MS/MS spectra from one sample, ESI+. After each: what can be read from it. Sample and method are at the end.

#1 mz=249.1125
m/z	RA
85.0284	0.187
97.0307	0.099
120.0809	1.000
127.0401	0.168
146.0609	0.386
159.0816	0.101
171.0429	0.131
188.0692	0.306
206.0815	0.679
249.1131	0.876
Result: Small ions: 120.0809 C8H10N+, 85.0284 C4H5O2+. Commonly read as 120.0809 (phenylalanine immonium), though other structures fit. Elutes at 1.9 min.

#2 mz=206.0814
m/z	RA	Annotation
91.0539	0.112	C7H7+ (loss of C4H5NO3)
103.0531	0.122
118.0447	0.095
119.0509	0.193
120.0804	1.000	C8H10N+ (loss of C3H2O3)
146.0600	0.208	C9H8NO+ (loss of C2H4O2)
147.0441	0.256	C9H7O2+ (loss of C2H5NO)
175.0380	0.538
188.0695	0.203
206.0811	0.432	precursor
Result: The ion is C11H12NO3+. A better scan would help confirm this. Confidence 0.97. Elutes at 1.9 min.

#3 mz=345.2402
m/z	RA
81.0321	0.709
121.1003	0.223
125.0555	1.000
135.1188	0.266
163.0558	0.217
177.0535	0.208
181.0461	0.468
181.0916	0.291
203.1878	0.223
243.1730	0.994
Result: The ion is C20H34NaO3+. A better scan would help confirm this. Some main peaks are unassigned, so the spectrum may be mixed. Elutes at 1.9 min.

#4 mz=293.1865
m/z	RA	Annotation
117.0335	0.075	C8H5O+ (loss of C8H20N2O2)
117.1378	0.130	C6H17N2+ (loss of C10H8O3)
145.0281	0.261	C9H5O2+ (loss of C7H20N2O)
149.0580	0.042
177.0556	1.000	C10H9O3+ (loss of C6H16N2)
178.0580	0.076
251.0686	0.405
252.0713	0.070
269.0831	0.044
293.1856	0.575	precursor
Result: C16H25N2O3+; most likely C16H24N2O3 as [M+H]+. No structure assigned. Class: Cinnamic acids and derivatives. A better scan would help confirm this. Confidence 0.80. Elutes at 1.9 min.
Possible structures for C16H24N2O3 [M+H]+ (probability): COc1cc(C=CC(=O)NCCCCCCN)ccc1O (in silico) (0.06) | CNCCCCCNC(=O)C=Cc1ccc(O)c(OC)c1 (in silico) (0.04) | something else (0.90)

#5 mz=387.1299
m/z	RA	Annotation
119.0490	0.067	C8H7O+
120.0453	0.046
147.0442	0.125	C9H7O2+
149.0934	0.046
175.0384	0.345	C10H7O3+
207.0661	1.000	C11H11O4+ (loss of C6H12O6)
207.1366	0.054
208.0676	0.081
229.0846	0.046
369.1192	0.078	C17H21O9+ (loss of H2O)
Result: Best ion formula, uncertain: C17H23O10+. Another ion of the same compound would help confirm this. Confidence 0.84. Elutes at 2.0 min.

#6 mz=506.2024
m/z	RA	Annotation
175.0379	0.243
177.0555	0.438	C10H9O3+
207.0649	0.694	C11H11O4+
229.0856	0.312	C14H13O3+
251.0682	0.334
259.0974	0.656	C15H15O4+
281.0800	1.000	C17H13O4+
326.1399	0.267	C19H20NO4+ (loss of C6H12O6)
488.1889	0.245
503.2101	0.345
Result: Best ion formula, uncertain: C25H32NO10+. A better scan would help confirm this. Confidence 0.81. Elutes at 2.0 min.

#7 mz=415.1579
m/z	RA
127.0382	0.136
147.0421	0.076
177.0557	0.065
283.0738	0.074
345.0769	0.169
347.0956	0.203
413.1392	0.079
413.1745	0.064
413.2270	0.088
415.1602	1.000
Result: Mass differences fit C5H8 to 347.0956. Elutes at 2.1 min.

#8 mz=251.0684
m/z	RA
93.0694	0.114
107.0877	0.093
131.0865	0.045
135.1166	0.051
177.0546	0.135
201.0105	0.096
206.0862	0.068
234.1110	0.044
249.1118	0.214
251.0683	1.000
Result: Small ions: 93.0694 C7H9+. Elutes at 2.1 min.

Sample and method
Organism or sample type: Citrus sinensis
Mass spectrometer: maXis 4G
Preparation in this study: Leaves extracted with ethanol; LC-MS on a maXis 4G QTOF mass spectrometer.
Extract: ethanol
Method: maXis 4G LC-MS
Material: leaf
Title: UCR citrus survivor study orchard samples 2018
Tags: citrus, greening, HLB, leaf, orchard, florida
